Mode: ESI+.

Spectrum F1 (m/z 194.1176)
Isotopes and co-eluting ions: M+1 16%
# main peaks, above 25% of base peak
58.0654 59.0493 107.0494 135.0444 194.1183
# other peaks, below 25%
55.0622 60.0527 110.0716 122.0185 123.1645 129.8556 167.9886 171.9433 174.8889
Composition C11H16NO2+; not identified further. A better scan would help confirm this. Confidence 0.98. tR 10.0 min. Energy setting: 35.
Peaks:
- 194.1183 precursor
- 135.0444 C8H7O2+ (C3H9N lost)
- 107.0494 C7H7O+ (C4H9NO lost)
- 59.0493 C3H7O+
- 58.0654 C3H8N+
Structure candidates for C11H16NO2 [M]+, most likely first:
- (4-carboxyphenyl)methyl-trimethylazanium, C[N+](C)(C)Cc1ccc(C(=O)O)cc1 0.32
- none of these 0.68

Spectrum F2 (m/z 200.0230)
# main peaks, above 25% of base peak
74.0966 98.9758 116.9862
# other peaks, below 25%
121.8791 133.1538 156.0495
Reads as inorganic or metal-containing ion. A better scan would help confirm this. Confidence 0.78. tR 10.0 min. Energy setting: 35.

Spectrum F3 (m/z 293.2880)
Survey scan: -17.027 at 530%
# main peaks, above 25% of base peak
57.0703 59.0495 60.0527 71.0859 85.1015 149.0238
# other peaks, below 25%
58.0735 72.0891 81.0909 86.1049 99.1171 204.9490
Likely formula C16H34O3 ([M+NH4]+, ion C16H38NO3+). What was isolated is the M+1 isotope of that ion. Confidence 0.89. tR 10.0 min. Energy setting: 35.

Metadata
Source: Vibrio cholerae
MS platform: Thermo Fusion Orbitrap
Study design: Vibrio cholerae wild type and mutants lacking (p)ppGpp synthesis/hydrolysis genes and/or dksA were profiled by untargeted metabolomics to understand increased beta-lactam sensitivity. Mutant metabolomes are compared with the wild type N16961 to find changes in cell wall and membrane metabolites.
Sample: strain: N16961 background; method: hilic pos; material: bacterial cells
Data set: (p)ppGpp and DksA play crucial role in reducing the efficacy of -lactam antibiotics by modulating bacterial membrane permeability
